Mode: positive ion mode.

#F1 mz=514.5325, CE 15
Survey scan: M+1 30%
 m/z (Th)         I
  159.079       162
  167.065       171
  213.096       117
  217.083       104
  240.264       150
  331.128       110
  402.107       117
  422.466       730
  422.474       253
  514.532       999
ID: Candidate ion formulas, none certain: C36H68N+ 0.14. tR 683 s.

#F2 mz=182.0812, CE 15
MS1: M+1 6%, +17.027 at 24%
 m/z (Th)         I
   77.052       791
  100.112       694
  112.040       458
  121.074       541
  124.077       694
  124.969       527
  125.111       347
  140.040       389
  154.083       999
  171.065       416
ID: Tentative composition C9H12NO3+. A better scan would help confirm this. Much of the strong signal is not assigned to this ion. tR 680 s.

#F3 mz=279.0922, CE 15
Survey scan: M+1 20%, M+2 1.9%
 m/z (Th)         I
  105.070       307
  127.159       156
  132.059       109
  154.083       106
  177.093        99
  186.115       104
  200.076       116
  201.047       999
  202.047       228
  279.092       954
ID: [M+H]+ of C18H15OP; best candidate, uncertain: Triphenylphosphine oxide, O=P(c1ccccc1)(c1ccccc1)c1ccccc1. Likely class: Benzene and substituted derivatives. tR 684 s.
Assigned peaks: 201.047 C12H10OP+ (loss of C6H6) | 279.092 C18H16OP+ (precursor)
Structure candidates for C18H15OP [M+H]+, most likely first: 0.62 Triphenylphosphine oxide, O=P(c1ccccc1)(c1ccccc1)c1ccccc1 | 0.38 other

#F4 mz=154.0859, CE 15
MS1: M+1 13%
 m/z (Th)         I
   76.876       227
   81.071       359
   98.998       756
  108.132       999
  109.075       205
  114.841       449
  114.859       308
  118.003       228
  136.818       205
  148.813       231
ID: Tentative composition C8H12NO2+. A better scan would help confirm this. Much of the strong signal is not assigned to this ion. tR 686 s.

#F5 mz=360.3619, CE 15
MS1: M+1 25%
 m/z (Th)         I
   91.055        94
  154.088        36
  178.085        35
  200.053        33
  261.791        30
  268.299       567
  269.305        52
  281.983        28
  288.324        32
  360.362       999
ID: [M]+ of C25H46N; a weak lead is Cetalkonium, CCCCCCCCCCCCCCCC[N+](C)(C)Cc1ccccc1 or something close to it. Likely class: Benzene and substituted derivatives. tR 680 s.
Assigned peaks: 91.055 C7H7+ | 268.299 C18H38N+ (loss of C7H8) | 360.362 C25H46N+ (precursor)
Structure candidates, most likely first: 0.62 Cetalkonium, CCCCCCCCCCCCCCCC[N+](C)(C)Cc1ccccc1 as [M]+ | 0.05 benzyl-diethyl-tetradecylazanium, CCCCCCCCCCCCCC[N+](CC)(CC)Cc1ccccc1 as [M]+ | 0.04 N-benzyloctadecan-1-amine, CCCCCCCCCCCCCCCCCCNCc1ccccc1 as [M+H]+ | 0.29 other

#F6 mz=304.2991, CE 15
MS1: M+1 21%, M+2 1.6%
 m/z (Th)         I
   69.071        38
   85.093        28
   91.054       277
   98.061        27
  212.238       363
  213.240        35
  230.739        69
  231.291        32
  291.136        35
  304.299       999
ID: [M]+ of C21H38N; a weak lead is Benzododecinium, CCCCCCCCCCCC[N+](C)(C)Cc1ccccc1 or something close to it. Likely class: Benzene and substituted derivatives. tR 686 s.
Assigned peaks: 69.071 C5H9+ | 91.054 C7H7+ | 212.238 C14H30N+ (loss of C7H8) | 304.299 C21H38N+ (precursor)
Structure candidates for C21H38N [M]+, most likely first: 0.62 Benzododecinium, CCCCCCCCCCCC[N+](C)(C)Cc1ccccc1 | 0.38 other

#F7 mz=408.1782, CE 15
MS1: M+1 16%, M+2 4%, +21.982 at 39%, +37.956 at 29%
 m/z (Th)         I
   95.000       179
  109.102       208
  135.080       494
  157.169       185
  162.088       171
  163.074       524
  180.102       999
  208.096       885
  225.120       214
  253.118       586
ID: By mass alone: 157.169 C9H21N2+, 109.102 C8H13+. tR 685 s.

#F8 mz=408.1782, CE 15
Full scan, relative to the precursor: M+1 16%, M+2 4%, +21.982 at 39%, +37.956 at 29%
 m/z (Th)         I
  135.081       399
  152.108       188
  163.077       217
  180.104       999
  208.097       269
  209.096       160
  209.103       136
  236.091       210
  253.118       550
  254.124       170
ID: Candidate ion formulas, none certain: C16H30N3O7S+ 0.11. tR 685 s.

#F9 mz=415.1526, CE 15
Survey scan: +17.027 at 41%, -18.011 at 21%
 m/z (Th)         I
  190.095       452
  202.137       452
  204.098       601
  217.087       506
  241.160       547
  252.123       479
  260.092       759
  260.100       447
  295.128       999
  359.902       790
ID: No confident match or formula. tR 681 s.

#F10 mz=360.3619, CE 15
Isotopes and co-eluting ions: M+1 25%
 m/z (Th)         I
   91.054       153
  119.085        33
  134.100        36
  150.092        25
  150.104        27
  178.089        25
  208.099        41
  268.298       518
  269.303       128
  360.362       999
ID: [M]+ of C25H46N; probably Cetalkonium, CCCCCCCCCCCCCCCC[N+](C)(C)Cc1ccccc1 or a near isomer. tR 679 s.
Assigned peaks: 91.054 C7H7+ | 119.085 C9H11+ | 268.298 C18H38N+ (loss of C7H8) | 360.362 C25H46N+ (precursor)
Structure candidates for C25H46N [M]+, most likely first: 0.38 Cetalkonium, CCCCCCCCCCCCCCCC[N+](C)(C)Cc1ccccc1 | 0.62 other

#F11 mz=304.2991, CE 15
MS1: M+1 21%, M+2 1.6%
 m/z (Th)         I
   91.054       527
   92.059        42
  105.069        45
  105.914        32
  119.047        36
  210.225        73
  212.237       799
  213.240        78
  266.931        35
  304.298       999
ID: [M]+ of C21H38N; a weak lead is Benzododecinium, CCCCCCCCCCCC[N+](C)(C)Cc1ccccc1 or something close to it. Likely class: Benzene and substituted derivatives. A better scan would help confirm this. tR 686 s.
Assigned peaks: 91.054 C7H7+ | 105.069 C8H9+ | 212.237 C14H30N+ (loss of C7H8) | 304.298 C21H38N+ (precursor)
Structure candidates for C21H38N [M]+, most likely first: 0.58 Benzododecinium, CCCCCCCCCCCC[N+](C)(C)Cc1ccccc1 | 0.42 other

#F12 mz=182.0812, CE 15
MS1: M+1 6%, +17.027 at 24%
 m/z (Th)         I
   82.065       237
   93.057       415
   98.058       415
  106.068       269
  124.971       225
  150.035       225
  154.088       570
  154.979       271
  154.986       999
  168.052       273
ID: Tentative composition C9H12NO3+. A better scan would help confirm this. tR 680 s.

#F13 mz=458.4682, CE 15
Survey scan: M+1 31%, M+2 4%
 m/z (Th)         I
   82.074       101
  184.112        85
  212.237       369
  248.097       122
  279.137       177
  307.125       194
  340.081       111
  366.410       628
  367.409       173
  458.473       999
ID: Ion C32H60N+, likely [M]+ of C32H60N; structure open. tR 684 s.

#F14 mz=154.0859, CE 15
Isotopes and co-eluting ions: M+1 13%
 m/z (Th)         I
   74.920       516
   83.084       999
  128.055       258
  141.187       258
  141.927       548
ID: Tentative composition C8H12NO2+. Much of the strong signal is not assigned to this ion. tR 686 s.

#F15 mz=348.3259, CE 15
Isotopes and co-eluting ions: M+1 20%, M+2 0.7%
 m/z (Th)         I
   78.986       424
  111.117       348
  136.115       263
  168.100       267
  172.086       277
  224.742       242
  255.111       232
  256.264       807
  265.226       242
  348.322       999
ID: By mass alone: 111.117 C8H15+. tR 688 s.

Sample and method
Acquired on: Waters SYNAPT G2-S
